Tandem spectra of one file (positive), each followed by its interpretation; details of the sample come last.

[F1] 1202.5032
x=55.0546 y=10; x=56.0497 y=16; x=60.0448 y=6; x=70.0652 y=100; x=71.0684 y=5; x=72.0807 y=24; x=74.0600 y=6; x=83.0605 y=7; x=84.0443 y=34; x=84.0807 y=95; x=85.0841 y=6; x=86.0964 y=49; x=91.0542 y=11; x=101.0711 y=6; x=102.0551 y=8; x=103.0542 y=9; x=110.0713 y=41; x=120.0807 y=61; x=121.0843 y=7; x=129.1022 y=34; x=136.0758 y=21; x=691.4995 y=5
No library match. No formula scored well. Low-mass fragments fit 136.0758 C8H10NO+, 129.1022 C6H13N2O+, 120.0807 C8H10N+, 110.0713 C5H8N3+, 103.0542 C8H7+, 102.0551 C4H8NO2+, 101.0711 C4H9N2O+, 91.0542 C7H7+, 86.0964 C5H12N+, 84.0807 C5H10N+, 84.0443 C4H6NO+, 83.0605 C4H7N2+, 74.0600 C3H8NO+, 72.0807 C4H10N+, 70.0652 C4H8N+, 60.0448 C2H6NO+, 56.0497 C3H6N+, 55.0546 C4H7+. Eluted at 5.0 min.

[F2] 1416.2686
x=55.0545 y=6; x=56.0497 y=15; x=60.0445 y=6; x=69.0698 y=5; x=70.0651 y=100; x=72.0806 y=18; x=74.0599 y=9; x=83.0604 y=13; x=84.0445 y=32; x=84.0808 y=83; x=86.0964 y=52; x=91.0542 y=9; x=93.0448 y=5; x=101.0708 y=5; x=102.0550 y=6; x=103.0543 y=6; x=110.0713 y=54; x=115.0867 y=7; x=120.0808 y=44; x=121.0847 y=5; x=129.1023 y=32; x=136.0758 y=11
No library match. No formula scored well. Low-mass fragments fit 136.0758 C8H10NO+, 129.1023 C6H13N2O+, 120.0808 C8H10N+, 115.0867 C5H11N2O+, 110.0713 C5H8N3+, 103.0543 C8H7+, 102.0550 C4H8NO2+, 101.0708 C4H9N2O+, 93.0448 C5H5N2+, 91.0542 C7H7+, 86.0964 C5H12N+, 84.0808 C5H10N+, 84.0445 C4H6NO+, 83.0604 C4H7N2+, 74.0599 C3H8NO+, 72.0806 C4H10N+, 70.0651 C4H8N+, 60.0445 C2H6NO+, 56.0497 C3H6N+, 55.0545 C4H7+. Eluted at 5.0 min.

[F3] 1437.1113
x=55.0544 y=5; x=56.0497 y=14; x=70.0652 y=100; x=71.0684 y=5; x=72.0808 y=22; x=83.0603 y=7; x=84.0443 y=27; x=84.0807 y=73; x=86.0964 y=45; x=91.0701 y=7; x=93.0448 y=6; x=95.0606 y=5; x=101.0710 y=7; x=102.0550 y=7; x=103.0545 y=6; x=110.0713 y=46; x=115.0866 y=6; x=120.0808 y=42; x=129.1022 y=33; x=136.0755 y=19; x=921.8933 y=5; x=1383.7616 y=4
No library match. No formula scored well. Low-mass fragments fit 136.0755 C8H10NO+, 129.1022 C6H13N2O+, 120.0808 C8H10N+, 115.0866 C5H11N2O+, 110.0713 C5H8N3+, 103.0545 C8H7+, 102.0550 C4H8NO2+, 101.0710 C4H9N2O+, 93.0448 C5H5N2+, 86.0964 C5H12N+, 84.0807 C5H10N+, 84.0443 C4H6NO+, 83.0603 C4H7N2+, 72.0808 C4H10N+, 70.0652 C4H8N+, 56.0497 C3H6N+. Eluted at 5.0 min.

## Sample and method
Organism: Mus musculus
MS platform: Q Exactive
Extract: 70% methanol
Material: blood serum
Data set: BAAT knockout mouse metabolome
Keywords: Mouse, bile acid, BAAT
Accession: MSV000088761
